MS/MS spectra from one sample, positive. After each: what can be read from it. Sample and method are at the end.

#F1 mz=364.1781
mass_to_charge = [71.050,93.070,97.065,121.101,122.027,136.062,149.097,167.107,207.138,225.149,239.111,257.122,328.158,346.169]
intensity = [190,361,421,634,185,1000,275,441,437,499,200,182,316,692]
Losses from the precursor: H2O to 346.169, 2 H2O to 328.158. Fragments with one fitting formula: 149.097 C10H13O+, 136.062 C5H6N5+, 121.101 C9H13+, 97.065 C6H9O+, 93.070 C7H9+. Often a marker: 136.062 (protonated adenine); isomers are possible. Observed at 4.8 min.

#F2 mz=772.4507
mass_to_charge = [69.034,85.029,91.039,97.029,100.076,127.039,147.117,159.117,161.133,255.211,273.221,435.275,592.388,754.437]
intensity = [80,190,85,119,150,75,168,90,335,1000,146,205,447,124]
Losses from the precursor: C6H12O6 to 592.388. Fragments with one fitting formula: 161.133 C12H17+, 147.117 C11H15+, 100.076 C5H10NO+, 97.029 C5H5O2+, 85.029 C4H5O2+. Observed at 4.9 min.

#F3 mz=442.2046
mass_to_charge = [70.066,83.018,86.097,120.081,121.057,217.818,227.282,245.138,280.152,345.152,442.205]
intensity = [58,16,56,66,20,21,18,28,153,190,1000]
Likely formula C19H33NO9 ([M+Na]+, ion C19H33NNaO9+). A better scan would help confirm this. (p = 0.85). Observed at 4.9 min.

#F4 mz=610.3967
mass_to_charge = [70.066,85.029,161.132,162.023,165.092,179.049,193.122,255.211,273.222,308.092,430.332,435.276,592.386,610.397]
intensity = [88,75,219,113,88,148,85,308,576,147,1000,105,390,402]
Likely formula C33H55NO9 ([M+H]+, ion C33H56NO9+). Class: Steroids and steroid derivatives. (p = 0.84). Observed at 4.9 min.
Chance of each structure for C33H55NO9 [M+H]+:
- 0.05 CC1C2C(CC3C4CCC5CC(OC6OC(CO)C(O)C(O)C6O)CCC5(C)C4CCC32C)OC12NCC(CO)CC2O (in silico)
- 0.05 CC1C2C(CC3C4CCC5CC(O)CCC5(C)C4CCC32C)OC12NCC(CO)CC2OC1OC(CO)C(O)C(O)C1O (in silico)
- 0.90 none of these

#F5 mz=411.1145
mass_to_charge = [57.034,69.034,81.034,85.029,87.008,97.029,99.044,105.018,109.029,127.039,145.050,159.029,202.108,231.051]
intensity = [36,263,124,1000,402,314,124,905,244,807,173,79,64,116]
Tentative composition C15H23O13+. (p = 0.80). Observed at 5.0 min.
Chance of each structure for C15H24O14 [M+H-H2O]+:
- 0.11 O=C(O)CC(=O)OCC1OC(OC2C(CO)OC(O)C(O)C2O)C(O)C(O)C1O (in silico)
- 0.06 O=C(O)CC(=O)OCC1OC(OCC2OC(O)C(O)C(O)C2O)C(O)C(O)C1O (in silico)
- 0.83 none of these

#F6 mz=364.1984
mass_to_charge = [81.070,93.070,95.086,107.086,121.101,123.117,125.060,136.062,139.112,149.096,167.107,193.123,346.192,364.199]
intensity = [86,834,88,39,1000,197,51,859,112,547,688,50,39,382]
Tentatively CC(=CCO)CCC=C(C)C(=O)OC1OC(CO)C(O)C(O)C1O or a related isomer (C16H26O8, [M+NH4]+). Class: Prenol lipids. (p = 0.55). Observed at 5.1 min.

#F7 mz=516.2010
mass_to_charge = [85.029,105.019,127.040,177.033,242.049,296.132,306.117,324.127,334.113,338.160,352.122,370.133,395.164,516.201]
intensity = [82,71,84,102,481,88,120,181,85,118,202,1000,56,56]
Fragments with one fitting formula: 127.040 C6H7O3+, 105.019 C3H5O4+, 85.029 C4H5O2+. Observed at 5.1 min.

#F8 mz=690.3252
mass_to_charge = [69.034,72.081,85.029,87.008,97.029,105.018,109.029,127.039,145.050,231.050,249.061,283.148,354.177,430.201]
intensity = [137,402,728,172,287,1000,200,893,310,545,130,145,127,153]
Fragments with one fitting formula: 145.050 C6H9O4+, 127.039 C6H7O3+, 105.018 C3H5O4+, 85.029 C4H5O2+, 72.081 C4H10N+. Observed at 5.2 min.

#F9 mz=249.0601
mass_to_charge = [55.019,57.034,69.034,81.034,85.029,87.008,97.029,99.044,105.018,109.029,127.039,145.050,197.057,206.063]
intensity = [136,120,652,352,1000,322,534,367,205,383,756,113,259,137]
Tentatively O=C(O)CC(=O)OCC1OC(O)C(O)C(O)C1O or a related isomer (C9H14O9, [M+H-H2O]+). (p = 0.52). Observed at 5.2 min.
Chance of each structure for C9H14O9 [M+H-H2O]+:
- 0.52 O=C(O)CC(=O)OCC1OC(O)C(O)C(O)C1O
- 0.04 O=CC(O)C(O)C(O)C(O)COC(=O)CC(=O)O
- 0.44 none of these

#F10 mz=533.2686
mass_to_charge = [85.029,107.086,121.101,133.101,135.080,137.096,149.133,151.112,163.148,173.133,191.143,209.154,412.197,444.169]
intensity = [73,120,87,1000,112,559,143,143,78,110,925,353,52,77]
Formula candidates: C28H41N2O6S+ 0.71. Fragments with one fitting formula: 151.112 C10H15O+, 149.133 C11H17+, 137.096 C9H13O+, 133.101 C10H13+, 107.086 C8H11+. Observed at 5.2 min.

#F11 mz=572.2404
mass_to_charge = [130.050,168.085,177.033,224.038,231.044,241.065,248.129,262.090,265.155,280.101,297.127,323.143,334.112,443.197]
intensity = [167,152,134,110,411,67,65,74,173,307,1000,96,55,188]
Losses from the precursor: C5H7NO3 to 443.197. Fragments with one fitting formula: 130.050 C5H8NO3+. Observed at 5.3 min.

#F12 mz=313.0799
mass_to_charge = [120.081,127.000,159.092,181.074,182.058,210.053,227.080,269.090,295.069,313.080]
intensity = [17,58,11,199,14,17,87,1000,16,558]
[M+Na]+ of C14H14N2O5; best candidate, uncertain: Malonyltryptophan, O=C(O)CC(=O)NC(Cc1c[nH]c2ccccc12)C(=O)O. Class: Carboxylic acids and derivatives. (p = 0.62). Observed at 5.3 min.
Chance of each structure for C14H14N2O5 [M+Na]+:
- 0.62 Malonyltryptophan, O=C(O)CC(=O)NC(Cc1c[nH]c2ccccc12)C(=O)O
- 0.38 none of these

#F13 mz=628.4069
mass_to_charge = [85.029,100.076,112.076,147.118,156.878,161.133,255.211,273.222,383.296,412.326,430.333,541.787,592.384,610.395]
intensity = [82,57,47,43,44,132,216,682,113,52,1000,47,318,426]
Losses from the precursor: H2O to 610.395. Fragments with one fitting formula: 161.133 C12H17+, 100.076 C5H10NO+, 85.029 C4H5O2+. Observed at 5.3 min.

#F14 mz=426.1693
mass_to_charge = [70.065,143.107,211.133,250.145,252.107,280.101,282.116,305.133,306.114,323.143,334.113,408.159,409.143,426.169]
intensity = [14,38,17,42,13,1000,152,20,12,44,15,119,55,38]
Tentative composition C19H28N3O6S+. (p = 0.58). Observed at 5.4 min.
Chance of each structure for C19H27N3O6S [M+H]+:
- 0.18 NC(CCC(=O)NC(CSCCCc1ccccc1)C(=O)NCC(=O)O)C(=O)O
- 0.82 none of these

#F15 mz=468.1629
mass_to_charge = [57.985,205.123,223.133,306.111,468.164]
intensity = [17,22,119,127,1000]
Tentative composition C23H27NNaO8+. (p = 0.72). Observed at 5.4 min.
Chance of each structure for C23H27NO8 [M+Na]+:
- 0.12 O=C(c1ccc(-c2ccc(OC3OC(CO)C(O)C(O)C3O)cc2)cc1)N1CCOCC1
- 0.05 O=C(C=Cc1ccc(O)cc1)NCCc1ccc(OC2OC(CO)C(O)C(O)C2O)cc1
- 0.04 O=C(C=Cc1ccc(OC2OC(CO)C(O)C(O)C2O)cc1)NCCc1ccc(O)cc1
- 0.79 none of these

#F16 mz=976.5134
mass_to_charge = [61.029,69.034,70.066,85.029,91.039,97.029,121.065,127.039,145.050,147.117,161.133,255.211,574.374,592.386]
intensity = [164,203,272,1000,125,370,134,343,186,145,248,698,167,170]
Likely formula C47H77NO20 ([M+H]+, ion C47H78NO20+). Class: Steroids and steroid derivatives. (p = 0.86). Observed at 5.6 min.

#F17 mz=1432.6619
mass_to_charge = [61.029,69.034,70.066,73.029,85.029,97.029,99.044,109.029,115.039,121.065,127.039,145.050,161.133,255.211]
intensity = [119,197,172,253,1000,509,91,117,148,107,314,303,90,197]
Fragments with one fitting formula: 145.050 C6H9O4+, 127.039 C6H7O3+, 97.029 C5H5O2+, 85.029 C4H5O2+, 73.029 C3H5O2+. Observed at 5.6 min.

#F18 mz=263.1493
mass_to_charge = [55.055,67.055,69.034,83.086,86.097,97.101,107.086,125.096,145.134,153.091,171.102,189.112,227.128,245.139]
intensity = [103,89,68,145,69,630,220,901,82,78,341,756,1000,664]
Likely the lipid MG 9:1;O2 (C12H22O6, [M+H]+). (p = 0.76). Observed at 5.6 min.

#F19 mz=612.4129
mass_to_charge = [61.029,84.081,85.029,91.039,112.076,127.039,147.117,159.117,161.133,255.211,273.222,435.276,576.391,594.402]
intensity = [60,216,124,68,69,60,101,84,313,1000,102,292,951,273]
Likely formula C33H57NO9 ([M+H]+, ion C33H58NO9+). Class: Steroids and steroid derivatives. (p = 0.83). Observed at 5.7 min.

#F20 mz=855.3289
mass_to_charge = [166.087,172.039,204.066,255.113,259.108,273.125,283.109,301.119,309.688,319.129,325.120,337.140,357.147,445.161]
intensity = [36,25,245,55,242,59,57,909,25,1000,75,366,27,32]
Tentative composition C41H51N4O16+. (p = 0.77). Observed at 5.8 min.

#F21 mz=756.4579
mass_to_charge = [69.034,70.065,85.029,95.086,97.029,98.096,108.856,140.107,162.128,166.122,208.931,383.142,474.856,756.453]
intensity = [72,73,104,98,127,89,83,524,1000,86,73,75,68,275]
Formula candidates: C41H68NNaO8P+ 0.09. Fragments with one fitting formula: 162.128 C11H16N+, 140.107 C8H14NO+, 97.029 C5H5O2+, 95.086 C7H11+, 85.029 C4H5O2+. Observed at 5.8 min.

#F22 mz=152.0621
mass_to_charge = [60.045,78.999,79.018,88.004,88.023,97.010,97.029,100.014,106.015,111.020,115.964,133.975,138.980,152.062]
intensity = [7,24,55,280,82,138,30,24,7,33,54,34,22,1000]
No annotation. Observed at 6.0 min.

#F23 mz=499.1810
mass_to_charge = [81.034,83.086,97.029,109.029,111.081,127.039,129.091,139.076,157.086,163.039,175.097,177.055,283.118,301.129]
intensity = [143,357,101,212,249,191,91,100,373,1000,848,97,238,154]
Tentative composition C23H31O12+. (p = 0.52). Observed at 6.3 min.

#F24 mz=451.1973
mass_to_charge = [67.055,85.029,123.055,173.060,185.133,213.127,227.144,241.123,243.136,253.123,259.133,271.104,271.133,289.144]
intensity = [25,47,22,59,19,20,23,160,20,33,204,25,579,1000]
Likely formula C23H30O9 ([M+H]+, ion C23H31O9+). (p = 0.86). Observed at 6.5 min.

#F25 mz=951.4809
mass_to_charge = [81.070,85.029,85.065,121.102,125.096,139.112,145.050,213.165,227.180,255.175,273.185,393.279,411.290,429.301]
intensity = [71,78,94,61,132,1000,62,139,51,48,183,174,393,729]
Fragments with one fitting formula: 139.112 C9H15O+, 125.096 C8H13O+, 85.065 C5H9O+, 85.029 C4H5O2+, 81.070 C6H9+. Observed at 6.5 min.

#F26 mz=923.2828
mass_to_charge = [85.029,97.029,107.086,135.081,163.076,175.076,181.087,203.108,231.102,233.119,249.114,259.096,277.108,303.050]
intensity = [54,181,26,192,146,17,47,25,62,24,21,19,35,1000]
Tentative composition C42H51O23+. (p = 0.66). Observed at 6.7 min.

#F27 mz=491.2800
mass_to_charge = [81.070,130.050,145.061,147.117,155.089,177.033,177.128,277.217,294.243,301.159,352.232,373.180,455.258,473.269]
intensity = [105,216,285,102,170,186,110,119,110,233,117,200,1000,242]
Formula candidates: C23H43N2O7S+ 0.09. Losses from the precursor: H2O to 473.269, 2 H2O to 455.258. Fragments with one fitting formula: 147.117 C11H15+, 145.061 C5H9N2O3+, 130.050 C5H8NO3+, 81.070 C6H9+. Observed at 6.7 min.

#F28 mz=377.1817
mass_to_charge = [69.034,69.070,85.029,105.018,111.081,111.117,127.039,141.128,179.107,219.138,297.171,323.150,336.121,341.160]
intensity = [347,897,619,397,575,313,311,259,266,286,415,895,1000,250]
Tentative composition C17H29O9+. (p = 0.70). Observed at 6.9 min.

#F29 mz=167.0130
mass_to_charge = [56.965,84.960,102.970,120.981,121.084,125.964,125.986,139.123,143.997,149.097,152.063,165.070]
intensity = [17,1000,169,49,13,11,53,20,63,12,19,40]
Probably not a sample metabolite as such: calcium adduct ion, CaC5H7N2O2+. (p = 0.89). Observed at 6.9 min.

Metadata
Acquired on: Q Exactive
Material: Tomato
Method: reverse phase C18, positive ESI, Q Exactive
Extract: methanol-water 1:1
Data set: Burger ingredients common human diet
